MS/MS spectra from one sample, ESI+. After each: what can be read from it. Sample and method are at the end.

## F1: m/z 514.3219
mz[89.0597]=12 C4H9O2+
mz[97.1011]=5 C7H13+
mz[99.0439]=2
mz[125.0960]=6 C8H13O+
mz[133.0858]=6
mz[197.1169]=2
mz[215.1278]=100 C11H19O4+
mz[216.1311]=5
mz[259.1536]=11 C13H23O5+
mz[303.1794]=8
mz[347.2064]=3
mz[479.2848]=3
Result: Likely formula C23H44O11 ([M+NH4]+, ion C23H48NO11+). (p = 0.87). Retention 238 s.
Possible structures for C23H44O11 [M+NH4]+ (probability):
15% O=C(O)CCCCCCCC(=O)OCCOCCOCCOCCOCCOCCOCCO (in silico)
7% O=C(CCCCCCCC(=O)OCCOCCOCCOCCO)OCCOCCOCCO (in silico)
78% other

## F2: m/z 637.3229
mz[89.0596]=17
mz[133.0861]=10
mz[166.0863]=5 C9H12NO2+
mz[180.1025]=4 C10H14NO2+
mz[271.1430]=4 C16H19N2O2+
mz[301.1560]=2
mz[343.1650]=30 C19H23N2O4+
mz[344.1725]=100 C19H24N2O4+•
mz[345.1774]=9
mz[469.2581]=6
mz[637.3245]=6 C34H45N4O8+ precursor
Result: Ion formula probably C34H45N4O8+. This ion alone may not settle the call. (p = 0.68). Retention 212 s.

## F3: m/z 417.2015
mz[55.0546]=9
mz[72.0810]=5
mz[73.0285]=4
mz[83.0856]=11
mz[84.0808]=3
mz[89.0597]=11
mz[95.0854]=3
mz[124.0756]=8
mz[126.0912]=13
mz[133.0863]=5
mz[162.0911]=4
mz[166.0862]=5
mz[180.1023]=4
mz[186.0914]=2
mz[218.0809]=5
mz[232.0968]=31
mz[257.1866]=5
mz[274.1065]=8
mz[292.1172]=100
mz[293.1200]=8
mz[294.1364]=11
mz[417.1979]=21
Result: Candidate ion formulas, none certain: C22H29N2O6+, score 0.75. Top candidate: [M+H]+ of C22H28N2O6. Under C22H29N2O6+: fragments: 292.1172 C15H18NO5+, 274.1065 C15H16NO4+, 232.0968 C13H14NO3+, 218.0809 C12H12NO3+, 180.1023 C10H14NO2+, 166.0862 C9H12NO2+, 162.0911 C10H12NO+, 126.0912 C7H12NO+, 124.0756 C7H10NO+, 83.0856 C6H11+, 73.0285 C3H5O2+, 72.0810 C4H10N+, 55.0546 C4H7+. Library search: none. Retention 241 s.

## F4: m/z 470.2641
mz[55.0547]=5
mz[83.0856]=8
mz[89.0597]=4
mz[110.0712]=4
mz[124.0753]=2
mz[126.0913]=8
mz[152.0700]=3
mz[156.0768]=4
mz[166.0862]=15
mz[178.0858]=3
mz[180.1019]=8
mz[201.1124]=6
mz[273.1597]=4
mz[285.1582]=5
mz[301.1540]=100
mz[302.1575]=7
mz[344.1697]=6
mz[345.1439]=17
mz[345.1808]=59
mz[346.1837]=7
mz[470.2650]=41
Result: By mass alone: 166.0862 C9H12NO2+, 126.0913 C7H12NO+, 83.0856 C6H11+, 55.0547 C4H7+. Candidate ion formulas, none certain: C26H36N3O5+, score 0.48. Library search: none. Retention 218 s.

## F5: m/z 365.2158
mz[55.0548]=2
mz[67.0547]=2
mz[73.0287]=4 C3H5O2+
mz[80.0546]=3
mz[81.0699]=5 C6H9+
mz[83.0857]=2
mz[84.0809]=3
mz[86.0965]=4
mz[89.0483]=3
mz[89.0596]=13 C4H9O2+
mz[93.0696]=4 C7H9+
mz[97.1011]=4 C7H13+
mz[99.0438]=2
mz[109.1012]=3
mz[124.0756]=4
mz[133.0859]=3
mz[180.1025]=3
mz[215.1278]=100 C11H19O4+
mz[216.1318]=5
mz[259.1538]=3
mz[287.9445]=2
mz[347.2062]=4
Result: Ion formula probably C17H33O8+. This ion alone may not settle the call. (p = 0.52). Retention 227 s.

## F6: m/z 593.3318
mz[164.0703]=3
mz[180.1017]=2
mz[271.1437]=4
mz[285.1592]=9 C17H21N2O2+
mz[343.1651]=44 C19H23N2O4+
mz[344.1723]=100 C19H24N2O4+•
mz[345.1750]=10
mz[468.2484]=9 C26H34N3O5+
mz[469.2555]=5
mz[593.3325]=11 C33H45N4O6+ precursor
Result: Likely formula C33H44N4O6 ([M+H]+, ion C33H45N4O6+). Class: Tetrapyrroles and derivatives. (p = 0.74). Retention 228 s.
Possible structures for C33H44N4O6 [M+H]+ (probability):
16% CCC1=C(C)C(Cc2[nH]c(C=C3N=C(CC4NC(=O)C(C)C4CC)C(C)=C3CCC(=O)O)c(CCC(=O)O)c2C)NC1=O (in silico)
84% other

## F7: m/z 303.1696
mz[96.0806]=2
mz[120.0806]=2
mz[124.0756]=24 C7H10NO+
mz[138.0911]=5 C8H12NO+
mz[180.1018]=100 C10H14NO2+
mz[181.1048]=5
mz[200.2007]=2
mz[215.1284]=4
mz[243.1491]=3
mz[257.1280]=5 C15H17N2O2+ loss of C2H6O
mz[303.1692]=17 C17H23N2O3+ precursor
Result: Ion formula probably C17H23N2O3+. (p = 0.53). Retention 241 s.

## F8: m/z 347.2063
mz[55.0547]=8 C4H7+
mz[60.0448]=11
mz[67.0546]=8 C5H7+
mz[73.0285]=5 C3H5O2+
mz[79.0543]=5 C6H7+
mz[81.0700]=4
mz[83.0856]=6 C6H11+
mz[89.0597]=10 C4H9O2+
mz[97.1012]=21 C7H13+
mz[99.0440]=27 C5H7O2+
mz[107.0854]=10 C8H11+
mz[109.1011]=3
mz[125.0961]=18 C8H13O+
mz[135.0804]=5 C9H11O+
mz[180.1018]=14
mz[189.1122]=4
mz[197.1170]=17 C11H17O3+
mz[215.1279]=100 C11H19O4+
mz[216.1305]=4
mz[259.1537]=27 C13H23O5+ loss of C4H8O2
mz[303.1796]=9 C15H27O6+ loss of C2H4O
mz[347.2062]=7 C17H31O7+ precursor
Result: Likely formula C17H30O7 ([M+H]+, ion C17H31O7+). (p = 0.85). Retention 226 s.
Possible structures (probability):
48% 1,4,7,10,13-pentaoxacyclodocosane-14,22-dione, O=C1CCCCCCCC(=O)OCCOCCOCCOCCO1 as [M+H]+
10% bis[2-(2-hydroxyethoxy)ethyl] nonanedioate, O=C(CCCCCCCC(=O)OCCOCCO)OCCOCCO as [M+H-H2O]+
42% other

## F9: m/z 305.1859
mz[55.0547]=5 C4H7+
mz[71.0495]=5 C4H7O+
mz[81.0700]=10 C6H9+
mz[83.0855]=7 C6H11+
mz[93.0699]=4 C7H9+
mz[95.0854]=8 C7H11+
mz[107.0854]=6 C8H11+
mz[120.0804]=5 C8H10N+
mz[121.1011]=4 C9H13+
mz[124.0755]=17 C7H10NO+
mz[126.0911]=5 C7H12NO+
mz[138.0916]=8 C8H12NO+
mz[180.1017]=100 C10H14NO2+
mz[181.1054]=26
mz[200.1069]=5 C13H14NO+
mz[200.2008]=10
mz[214.1226]=5 C14H16NO+ loss of C3H9NO2
mz[242.1174]=5 C15H16NO2+ loss of C2H9NO
mz[245.1281]=30 C14H17N2O2+ loss of C3H8O
mz[246.1319]=4
mz[259.1424]=5
mz[287.1382]=41
Result: Ion formula probably C17H25N2O3+. This spectrum alone may not be enough to confirm it. (p = 0.60). Retention 240 s.
Possible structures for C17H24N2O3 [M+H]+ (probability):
10% CC(NC(Cc1ccccc1)C(=O)O)C(=O)NC1CCCC1 (in silico)
90% other

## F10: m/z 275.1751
mz[55.0547]=4
mz[81.0698]=2
mz[83.0856]=9 C6H11+
mz[91.0540]=3
mz[95.0856]=3
mz[105.0697]=5 C8H9+
mz[108.0808]=10 C7H10N+
mz[119.0853]=3
mz[126.0911]=12 C7H12NO+
mz[133.1007]=5
mz[147.1166]=4
mz[150.0912]=100 C9H12NO+
mz[151.0947]=4
mz[233.1651]=6 C14H21N2O+ loss of C2H2O
mz[275.1740]=13 C16H23N2O2+ precursor
Result: Ion formula probably C16H23N2O2+. Possibly formed in the source. (p = 0.73). Retention 220 s.

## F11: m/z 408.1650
mz[89.0596]=5 C4H9O2+
mz[117.0545]=3
mz[133.0858]=3
mz[271.0959]=9 C16H15O4+
mz[281.0802]=14 C17H13O4+
mz[283.0967]=3
mz[313.1062]=58 C18H17O5+ loss of C2H9NO3
mz[314.1096]=6
mz[355.1175]=100 C20H19O6+ loss of 2 H2O + NH3
mz[356.1204]=11
mz[373.1281]=12 C20H21O7+ loss of H2O + NH3
Result: [M+NH4]+ of C20H22O8; best candidate, uncertain: COc1cc(CCC(=O)O)cc(-c2cc(CCC(=O)O)cc(OC)c2O)c1O. Class: Phenylpropanoic acids. (p = 0.63). Retention 215 s.
Possible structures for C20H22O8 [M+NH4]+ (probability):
63% COc1cc(CCC(=O)O)cc(-c2cc(CCC(=O)O)cc(OC)c2O)c1O
37% other

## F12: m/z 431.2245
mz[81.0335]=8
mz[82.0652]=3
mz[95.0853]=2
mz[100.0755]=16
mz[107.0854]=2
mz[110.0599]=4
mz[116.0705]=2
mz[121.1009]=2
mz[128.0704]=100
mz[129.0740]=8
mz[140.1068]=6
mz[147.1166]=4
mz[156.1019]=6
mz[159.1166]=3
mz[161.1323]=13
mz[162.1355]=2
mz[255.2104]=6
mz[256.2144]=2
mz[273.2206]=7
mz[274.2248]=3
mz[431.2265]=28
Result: By mass alone: 161.1323 C12H17+, 156.1019 C8H14NO2+, 140.1068 C8H14NO+, 128.0704 C6H10NO2+, 100.0755 C5H10NO+, 81.0335 C5H5O+. No formula scored well. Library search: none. Retention 231 s.

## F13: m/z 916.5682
mz[73.0650]=4
mz[87.0441]=27 C4H7O2+
mz[89.0597]=100 C4H9O2+ (*CCOCCO)
mz[107.0702]=3
mz[117.0909]=3
mz[131.0701]=5 C6H11O3+
mz[133.0858]=54
mz[175.0966]=2
mz[177.1120]=12 C8H17O4+ (*CCOCCOCCOCCO)
Result: [M+NH4]+ of C40H82O21, probably OCCOCCOCCOCCOCCOCCOCCOCCOCCOCCOCCOCCOCCOCCOCCOCCOCCOCCOCCOCCO. Class: Organooxygen compounds. (p = 0.77). Retention 207 s.
Possible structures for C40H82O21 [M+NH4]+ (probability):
77% OCCOCCOCCOCCOCCOCCOCCOCCOCCOCCOCCOCCOCCOCCOCCOCCOCCOCCOCCOCCO
23% other

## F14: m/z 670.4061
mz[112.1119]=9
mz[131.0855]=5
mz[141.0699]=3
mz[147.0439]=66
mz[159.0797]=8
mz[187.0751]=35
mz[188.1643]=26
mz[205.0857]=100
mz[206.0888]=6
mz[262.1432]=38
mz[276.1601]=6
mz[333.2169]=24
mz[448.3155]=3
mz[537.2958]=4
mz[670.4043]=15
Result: By mass alone: 131.0855 C10H11+, 112.1119 C7H14N+. No formula scored well. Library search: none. Retention 215 s.

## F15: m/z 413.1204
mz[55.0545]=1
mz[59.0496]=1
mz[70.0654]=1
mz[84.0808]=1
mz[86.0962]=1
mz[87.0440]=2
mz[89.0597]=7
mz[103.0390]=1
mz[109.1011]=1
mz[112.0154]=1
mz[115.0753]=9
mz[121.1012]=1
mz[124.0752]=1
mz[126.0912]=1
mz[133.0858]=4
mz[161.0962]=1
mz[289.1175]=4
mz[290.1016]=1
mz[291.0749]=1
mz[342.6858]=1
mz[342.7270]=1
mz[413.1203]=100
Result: By mass alone: 126.0912 C7H12NO+, 124.0752 C7H10NO+, 121.1012 C9H13+, 115.0753 C6H11O2+, 109.1011 C8H13+, 103.0390 C4H7O3+, 89.0597 C4H9O2+, 87.0440 C4H7O2+, 86.0962 C5H12N+, 84.0808 C5H10N+, 70.0654 C4H8N+, 59.0496 C3H7O+, 55.0545 C4H7+. No formula scored well. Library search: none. Retention 215 s.

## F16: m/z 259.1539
mz[55.0547]=11 C4H7+
mz[67.0545]=15 C5H7+
mz[69.0701]=5 C5H9+
mz[73.0286]=4
mz[79.0543]=8 C6H7+
mz[81.0700]=8 C6H9+
mz[83.0856]=9 C6H11+
mz[93.0696]=5 C7H9+
mz[97.1011]=33 C7H13+
mz[99.0440]=10 C5H7O2+
mz[107.0854]=13 C8H11+
mz[109.1010]=5 C8H13+
mz[117.0697]=4
mz[125.0960]=26 C8H13O+
mz[135.0801]=5 C9H11O+
mz[189.1123]=3
mz[197.1177]=10 C11H17O3+ loss of C2H6O2
mz[215.1278]=100 C11H19O4+ loss of C2H4O
mz[216.1308]=5
mz[259.1533]=80 C13H23O5+ precursor
Result: [M+H]+ of C13H22O5; best candidate, uncertain: 1,4,7-trioxacyclohexadecane-8,16-dione, O=C1CCCCCCCC(=O)OCCOCCO1. (p = 0.54). Retention 213 s.
Possible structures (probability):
54% 1,4,7-trioxacyclohexadecane-8,16-dione, O=C1CCCCCCCC(=O)OCCOCCO1 as [M+H]+
5% 9-[2-(2-hydroxyethoxy)ethoxy]-9-oxononanoic acid, O=C(O)CCCCCCCC(=O)OCCOCCO as [M+H-H2O]+
4% bis(2-hydroxyethyl) nonanedioate, O=C(CCCCCCCC(=O)OCCO)OCCO as [M+H-H2O]+
37% other

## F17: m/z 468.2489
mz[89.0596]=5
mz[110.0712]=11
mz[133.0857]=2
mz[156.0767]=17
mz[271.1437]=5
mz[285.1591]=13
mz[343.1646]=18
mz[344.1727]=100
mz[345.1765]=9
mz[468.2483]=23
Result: Candidate ion formulas, none certain: C26H34N3O5+, score 0.79. Top candidate: [M+H]+ of C26H33N3O5. Under C26H34N3O5+: assigned ions: 343.1646 C19H23N2O4+, 285.1591 C17H21N2O2+, 271.1437 C16H19N2O2+, 156.0767 C6H10N3O2+, 110.0712 C5H8N3+. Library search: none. Retention 215 s.

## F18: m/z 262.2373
mz[57.0703]=2
mz[70.0654]=6 C4H8N+
mz[71.0857]=2
mz[88.0757]=16 C4H10NO+
mz[102.0913]=10 C5H12NO+
mz[200.2007]=63 C12H26NO+ (*CCN(CCO)CCCCCCCC)
mz[201.2042]=4
mz[244.2269]=4 C14H30NO2+ loss of H2O
mz[262.2373]=100 C14H32NO3+ precursor
Result: [M+H]+ of C14H31NO3, probably 2-[2-(2-hydroxyethoxy)ethyl-octylamino]ethanol, CCCCCCCCN(CCO)CCOCCO. Class: Organonitrogen compounds. (p = 0.70). Retention 209 s.
Possible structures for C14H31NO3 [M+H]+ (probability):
70% 2-[2-(2-hydroxyethoxy)ethyl-octylamino]ethanol, CCCCCCCCN(CCO)CCOCCO
30% other

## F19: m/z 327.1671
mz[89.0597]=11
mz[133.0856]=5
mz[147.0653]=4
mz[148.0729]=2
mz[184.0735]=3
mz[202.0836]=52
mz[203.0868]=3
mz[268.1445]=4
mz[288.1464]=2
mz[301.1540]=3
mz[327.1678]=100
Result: By mass alone: 147.0653 C6H11O4+, 89.0597 C4H9O2+. No formula scored well. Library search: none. Retention 236 s.

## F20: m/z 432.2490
mz[84.0808]=3
mz[86.0965]=12 C5H12N+
mz[87.0441]=8 C4H7O2+
mz[89.0597]=100
mz[133.0858]=56
mz[166.0860]=9 C9H12NO2+
mz[177.1120]=12
mz[180.1015]=8 C10H14NO2+
mz[193.0499]=9 C10H9O4+
mz[193.0974]=23 C10H13N2O2+
mz[237.0755]=3
mz[261.1599]=4
mz[263.1751]=16 C15H23N2O2+
mz[289.1529]=4
mz[301.1547]=3
mz[307.1331]=3
mz[307.1641]=16 C16H23N2O4+
mz[308.1725]=45 C16H24N2O4+•
mz[309.1771]=4
mz[319.1623]=6
mz[415.2523]=8
mz[432.2504]=27 C23H34N3O5+ precursor
Result: Ion formula probably C23H34N3O5+. A better scan would help confirm this. (p = 0.68). Retention 207 s.

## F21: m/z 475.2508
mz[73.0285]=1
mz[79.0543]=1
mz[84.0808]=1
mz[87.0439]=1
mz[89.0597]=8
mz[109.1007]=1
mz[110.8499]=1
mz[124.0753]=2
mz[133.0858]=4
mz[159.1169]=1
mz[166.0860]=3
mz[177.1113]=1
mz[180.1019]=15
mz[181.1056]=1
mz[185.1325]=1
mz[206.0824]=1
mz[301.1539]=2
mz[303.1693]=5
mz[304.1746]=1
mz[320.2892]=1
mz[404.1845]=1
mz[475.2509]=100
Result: By mass alone: 159.1169 C12H15+, 124.0753 C7H10NO+, 109.1007 C8H13+, 89.0597 C4H9O2+, 87.0439 C4H7O2+, 84.0808 C5H10N+, 79.0543 C6H7+, 73.0285 C3H5O2+. No formula scored well. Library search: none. Retention 235 s.

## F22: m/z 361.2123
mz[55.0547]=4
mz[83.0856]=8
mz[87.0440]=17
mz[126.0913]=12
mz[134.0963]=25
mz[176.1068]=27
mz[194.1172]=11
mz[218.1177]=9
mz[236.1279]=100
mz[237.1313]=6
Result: By mass alone: 134.0963 C9H12N+, 126.0913 C7H12NO+, 87.0440 C4H7O2+, 83.0856 C6H11+. Candidate ion formulas, none certain: C20H29N2O4+, score 0.38. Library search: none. Retention 243 s.

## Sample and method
Sample origin: Homo sapiens
Instrument: Q Exactive
This injection: extract: ethanol-water (9:1); material: stool; time: visit 1; method: C18 reverse phase, positive mode, Q Exactive; treatment: baseline (normal sleep)
Dataset: ONR Primary - Stool
